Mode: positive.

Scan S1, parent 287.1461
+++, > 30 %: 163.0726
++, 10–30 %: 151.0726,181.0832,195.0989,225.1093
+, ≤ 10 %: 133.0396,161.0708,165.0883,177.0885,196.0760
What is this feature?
Composition C12H24NaO6+; not identified further. This ion alone may not settle the call. Much of the strong signal is not assigned to this ion. Eluted at 239 s.

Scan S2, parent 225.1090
+++, > 30 %: 163.0726 [C8H12NaO2+ (C2H6O2 lost)]
++, 10–30 %: 165.0893 [C8H14NaO2+ (C2H4O2 lost)]
+, ≤ 10 %: 119.0858 [C9H11+],123.0806 [C8H11O+],137.0962,147.0805,161.0960,179.1062,207.0996 [C10H16NaO3+ (H2O lost)],225.1075 [C10H18NaO4+ precursor]
Identity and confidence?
Ion formula probably C10H18NaO4+. The call may need more than this one scan. (p = 0.62). Eluted at 240 s.

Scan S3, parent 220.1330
+++, > 30 %: 84.0814 [C5H10N+],220.1326 [C13H18NO2+ precursor]
++, 10–30 %: 188.1069 [C12H14NO+ (CH4O lost)],202.1225 [C13H16NO+ (H2O lost)]
+, ≤ 10 %: 146.0959,160.0751,160.1118 [C11H14N+ (C2H4O2 lost)],174.1035,174.1266,202.0850
Best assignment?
Likely formula C13H17NO2 ([M+H]+, ion C13H18NO2+). (p = 0.82). Eluted at 235 s.

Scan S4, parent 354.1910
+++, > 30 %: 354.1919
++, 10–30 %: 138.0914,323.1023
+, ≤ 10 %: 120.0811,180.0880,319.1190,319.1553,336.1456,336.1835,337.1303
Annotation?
Ion formula probably C18H28NO6+. Eluted at 236 s.

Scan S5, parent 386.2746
+++, > 30 %: 89.0602 [C4H9O2+],103.0394 [C4H7O3+],103.0757 [C5H11O2+],133.0860,147.1015 [C7H15O3+],168.1018 [C9H14NO2+],186.1127 [C9H16NO3+],341.2173 [C15H33O8+ (C2H7N lost)],351.1435,368.2082
Identity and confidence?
Ion formula probably C17H40NO8+. The call may need more than this one scan. (p = 0.71). Eluted at 236 s.

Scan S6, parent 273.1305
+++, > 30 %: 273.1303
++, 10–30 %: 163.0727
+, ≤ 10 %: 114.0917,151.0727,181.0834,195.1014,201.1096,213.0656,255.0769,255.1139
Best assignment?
Unassigned. Eluted at 234 s.

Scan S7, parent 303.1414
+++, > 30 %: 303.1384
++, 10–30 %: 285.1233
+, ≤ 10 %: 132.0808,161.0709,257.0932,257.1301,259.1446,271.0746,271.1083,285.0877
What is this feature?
Fragments with one fitting formula: 132.0808 C9H10N+. Eluted at 225 s.

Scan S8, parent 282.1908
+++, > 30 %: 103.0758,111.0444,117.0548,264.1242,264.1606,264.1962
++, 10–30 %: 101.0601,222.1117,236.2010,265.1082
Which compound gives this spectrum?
Likely formula C12H24O6 ([M+NH4]+, ion C12H28NO6+). Eluted at 232 s.

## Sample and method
Source given for the study: environmental samples
Mass spectrometer: Q Exactive
Preparation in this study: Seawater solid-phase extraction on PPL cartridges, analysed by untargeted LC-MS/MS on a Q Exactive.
Material: coastal sea water DOM
Extract: PPL solid-phase extraction
Study: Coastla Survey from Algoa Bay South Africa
